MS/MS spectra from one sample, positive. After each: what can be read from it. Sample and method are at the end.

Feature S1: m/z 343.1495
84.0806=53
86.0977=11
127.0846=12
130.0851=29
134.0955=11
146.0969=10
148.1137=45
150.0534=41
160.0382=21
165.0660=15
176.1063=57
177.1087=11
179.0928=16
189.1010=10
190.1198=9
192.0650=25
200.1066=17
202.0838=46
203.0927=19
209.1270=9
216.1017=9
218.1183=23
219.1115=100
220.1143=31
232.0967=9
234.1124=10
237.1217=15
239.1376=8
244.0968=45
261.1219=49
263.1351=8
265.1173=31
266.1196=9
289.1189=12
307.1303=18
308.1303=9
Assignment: Ion C15H23N2O7+, likely [M+H]+ of C15H22N2O7; structure open. Estimated probability 0.87. Observed at 42 s.
Fragment ions: 265.1173 C13H17N2O4+ (loss of C2H6O3); 261.1219 C14H17N2O3+ (loss of CH6O4); 244.0968 C14H14NO3+ (loss of CH9NO4); 239.1376 C12H19N2O3+ (loss of C3H4O4); 237.1217 C12H17N2O3+ (loss of C3H6O4); 234.1124 C13H16NO3+ (loss of C2H7NO4); 232.0967 C13H14NO3+ (loss of C2H9NO4); 219.1115 C12H15N2O2+ (loss of C3H8O5); 216.1017 C13H14NO2+ (loss of C2H9NO5); 209.1270 C11H17N2O2+ (loss of C4H6O5); 203.0927 C12H13NO2+•; 200.1066 C13H14NO+ (loss of C2H9NO6); 192.0650 C10H10NO3+ (loss of C5H13NO4); 189.1010 C11H13N2O+ (loss of C4H10O6); 179.0928 C10H13NO2+•; 176.1063 C11H14NO+ (loss of C4H9NO6); 160.0382 C9H6NO2+ (loss of C6H17NO5); 150.0534 C8H8NO2+ (loss of C7H15NO5); 134.0955 C9H12N+; 130.0851 C6H12NO2+; 84.0806 C5H10N+
Chance of each structure for C15H22N2O7 [M+H]+: NC(CCCCn1c(C(=O)O)ccc1C1OCC(O)C1O)C(=O)O (in silico): 13%; none of these: 87%

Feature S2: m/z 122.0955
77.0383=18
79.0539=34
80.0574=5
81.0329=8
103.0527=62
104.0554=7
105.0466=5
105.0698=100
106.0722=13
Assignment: Best ion formula, uncertain: C8H12N+. This scan alone may not settle the call. Estimated probability 0.55. Observed at 57 s.
Fragment ions: 105.0698 C8H9+ (loss of NH3); 79.0539 C6H7+ (loss of C2H5N); 77.0383 C6H5+ (loss of C2H7N)

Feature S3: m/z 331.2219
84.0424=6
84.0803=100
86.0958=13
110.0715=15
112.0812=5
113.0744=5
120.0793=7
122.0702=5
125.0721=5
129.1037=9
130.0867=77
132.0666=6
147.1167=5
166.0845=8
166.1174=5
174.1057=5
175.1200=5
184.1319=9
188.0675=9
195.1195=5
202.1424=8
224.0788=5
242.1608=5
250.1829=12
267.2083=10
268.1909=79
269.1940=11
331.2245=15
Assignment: The ion is C16H31N2O5+. This scan alone may not settle the call. Observed at 151 s.

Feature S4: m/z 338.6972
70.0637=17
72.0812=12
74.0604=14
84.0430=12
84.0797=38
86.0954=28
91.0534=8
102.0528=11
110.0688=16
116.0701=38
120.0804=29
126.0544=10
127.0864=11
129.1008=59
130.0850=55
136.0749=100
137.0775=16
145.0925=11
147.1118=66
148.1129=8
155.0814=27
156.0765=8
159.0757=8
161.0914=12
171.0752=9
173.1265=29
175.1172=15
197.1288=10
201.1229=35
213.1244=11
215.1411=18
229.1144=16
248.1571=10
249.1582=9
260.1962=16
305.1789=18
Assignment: Small ions: 127.0864 C6H11N2O+, 126.0544 C6H8NO2+, 120.0804 C8H10N+, 116.0701 C5H10NO2+, 91.0534 C7H7+, 86.0954 C5H12N+, 84.0797 C5H10N+, 84.0430 C4H6NO+, 74.0604 C3H8NO+, 72.0812 C4H10N+. Often a marker: 120.0804 (phenylalanine immonium), 86.0954 (leucine or isoleucine immonium), 84.0797 (lysine or pipecolate immonium); isomers are possible. Observed at 158 s.

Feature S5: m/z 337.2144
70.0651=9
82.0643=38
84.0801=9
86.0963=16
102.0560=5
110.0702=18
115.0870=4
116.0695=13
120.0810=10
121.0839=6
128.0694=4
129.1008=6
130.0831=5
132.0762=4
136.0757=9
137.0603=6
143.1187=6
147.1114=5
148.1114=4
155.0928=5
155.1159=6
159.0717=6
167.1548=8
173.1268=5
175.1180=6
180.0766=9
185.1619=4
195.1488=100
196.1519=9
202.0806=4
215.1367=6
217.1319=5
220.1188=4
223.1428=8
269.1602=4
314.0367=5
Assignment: Small ions: 147.1114 C6H15N2O2+, 136.0757 C8H10NO+, 120.0810 C8H10N+, 116.0695 C5H10NO2+, 110.0702 C5H8N3+, 86.0963 C5H12N+, 84.0801 C5H10N+, 82.0643 C5H8N+, 70.0651 C4H8N+. Often a marker: 110.0702 (histidine immonium), 86.0963 (leucine or isoleucine immonium); isomers are possible. Observed at 170 s.

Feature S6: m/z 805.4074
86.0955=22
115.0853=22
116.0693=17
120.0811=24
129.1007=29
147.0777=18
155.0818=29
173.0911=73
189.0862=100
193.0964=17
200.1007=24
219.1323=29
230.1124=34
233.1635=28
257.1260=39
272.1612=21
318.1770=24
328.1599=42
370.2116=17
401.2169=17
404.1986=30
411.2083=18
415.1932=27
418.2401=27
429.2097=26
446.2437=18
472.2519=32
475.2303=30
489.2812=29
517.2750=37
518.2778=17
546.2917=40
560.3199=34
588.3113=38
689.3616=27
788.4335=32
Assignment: Small ions: 173.0911 C7H13N2O3+, 116.0693 C5H10NO2+, 115.0853 C5H11N2O+, 86.0955 C5H12N+. Often a marker: 86.0955 (leucine or isoleucine immonium); isomers are possible. Observed at 208 s.

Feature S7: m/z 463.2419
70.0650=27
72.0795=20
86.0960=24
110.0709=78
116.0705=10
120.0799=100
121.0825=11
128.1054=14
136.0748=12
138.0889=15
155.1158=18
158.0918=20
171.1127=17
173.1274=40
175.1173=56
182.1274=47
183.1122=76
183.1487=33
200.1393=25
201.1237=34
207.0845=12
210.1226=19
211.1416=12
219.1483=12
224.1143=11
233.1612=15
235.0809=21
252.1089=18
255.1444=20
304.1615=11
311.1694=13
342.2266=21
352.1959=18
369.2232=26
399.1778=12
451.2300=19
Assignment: Small ions: 120.0799 C8H10N+, 116.0705 C5H10NO2+, 86.0960 C5H12N+, 72.0795 C4H10N+, 70.0650 C4H8N+. Often a marker: 120.0799 (phenylalanine immonium), 86.0960 (leucine or isoleucine immonium), 70.0650 (proline immonium); isomers are possible. Observed at 210 s.

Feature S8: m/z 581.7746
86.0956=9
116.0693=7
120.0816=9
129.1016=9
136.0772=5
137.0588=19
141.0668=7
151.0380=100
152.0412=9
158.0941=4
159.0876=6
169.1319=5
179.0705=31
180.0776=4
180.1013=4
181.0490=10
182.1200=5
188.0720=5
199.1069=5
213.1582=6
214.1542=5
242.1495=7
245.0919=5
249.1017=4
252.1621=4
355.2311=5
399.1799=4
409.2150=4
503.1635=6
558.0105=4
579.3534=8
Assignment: Small ions: 116.0693 C5H10NO2+, 86.0956 C5H12N+. Observed at 233 s.

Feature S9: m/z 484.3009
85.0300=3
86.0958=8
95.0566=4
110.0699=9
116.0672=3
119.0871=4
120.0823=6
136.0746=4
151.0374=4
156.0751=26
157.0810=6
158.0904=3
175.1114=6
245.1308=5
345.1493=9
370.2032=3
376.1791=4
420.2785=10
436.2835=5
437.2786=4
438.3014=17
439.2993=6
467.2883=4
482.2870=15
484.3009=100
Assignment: Small ions: 156.0751 C6H10N3O2+, 110.0699 C5H8N3+, 86.0958 C5H12N+. Often a marker: 110.0699 (histidine immonium), 86.0958 (leucine or isoleucine immonium); isomers are possible. Observed at 239 s.

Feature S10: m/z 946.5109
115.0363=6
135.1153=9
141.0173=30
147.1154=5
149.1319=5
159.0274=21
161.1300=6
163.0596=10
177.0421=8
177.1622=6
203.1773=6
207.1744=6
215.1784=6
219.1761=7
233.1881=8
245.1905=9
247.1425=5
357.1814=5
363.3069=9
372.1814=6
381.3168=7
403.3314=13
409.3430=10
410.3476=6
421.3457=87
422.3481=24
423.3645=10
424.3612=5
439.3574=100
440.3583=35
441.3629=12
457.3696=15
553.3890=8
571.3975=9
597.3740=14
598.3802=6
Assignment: Small ions: 147.1154 C11H15+, 135.1153 C10H15+. Observed at 257 s.

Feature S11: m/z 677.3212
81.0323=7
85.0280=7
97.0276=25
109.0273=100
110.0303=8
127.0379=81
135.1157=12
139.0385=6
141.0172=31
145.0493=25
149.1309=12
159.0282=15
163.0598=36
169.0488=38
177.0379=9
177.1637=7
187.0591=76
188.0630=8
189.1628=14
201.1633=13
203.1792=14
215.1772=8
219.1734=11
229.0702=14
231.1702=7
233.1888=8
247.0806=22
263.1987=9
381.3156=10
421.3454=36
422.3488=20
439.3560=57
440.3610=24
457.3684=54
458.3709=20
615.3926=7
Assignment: Small ions: 149.1309 C11H17+, 139.0385 C7H7O3+, 135.1157 C10H15+, 85.0280 C4H5O2+. Observed at 267 s.

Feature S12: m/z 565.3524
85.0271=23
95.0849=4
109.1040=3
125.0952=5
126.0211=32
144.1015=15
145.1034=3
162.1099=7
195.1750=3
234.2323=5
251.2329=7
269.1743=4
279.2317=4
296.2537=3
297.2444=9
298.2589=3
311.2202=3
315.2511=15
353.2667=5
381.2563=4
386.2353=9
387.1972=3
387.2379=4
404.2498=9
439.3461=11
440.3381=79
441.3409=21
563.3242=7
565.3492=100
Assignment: Ion C27H53N2O8S+, likely [M+H]+ of C27H52N2O8S; structure open. Class: Fatty Acyls. Estimated probability 0.96. Observed at 312 s.
Fragment ions: 565.3492 precursor; 387.1972 C19H31O8+ (loss of C8H22N2S); 386.2353 C20H36NO4S+ (loss of C7H17NO4); 381.2563 C17H37N2O7+ (loss of C10H16OS); 353.2667 C21H37O4+; 315.2511 C18H35O4+; 297.2444 C21H31N+•; 279.2317 C18H31O2+; 269.1743 C15H25O4+; 144.1015 C7H14NO2+; 126.0211 C2H8NO3S+; 125.0952 C8H13O+; 95.0849 C7H11+; 85.0271 C4H5O2+
Chance of each structure for C27H52N2O8S [M+H]+: C[N+](C)(C)CC(CC(=O)[O-])OC(=O)CCCCCCCCCCCCCCCCC(=O)NCCS(=O)(=O)O (in silico): 22%; none of these: 78%

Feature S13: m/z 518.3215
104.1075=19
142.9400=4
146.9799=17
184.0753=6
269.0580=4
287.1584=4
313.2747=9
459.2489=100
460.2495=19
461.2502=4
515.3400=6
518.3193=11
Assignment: The ion is C24H50NNaO7P+. This ion alone may not settle the call. Observed at 398 s.

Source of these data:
Organism: Acinonyx jubatus
Instrument: maXis
Preparation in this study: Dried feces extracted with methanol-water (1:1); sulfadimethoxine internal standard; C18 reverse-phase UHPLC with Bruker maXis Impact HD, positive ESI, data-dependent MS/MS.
Run details: method: C18 positive ESI maXis; health: healthy; material: feces; time: DAY 18
Dataset: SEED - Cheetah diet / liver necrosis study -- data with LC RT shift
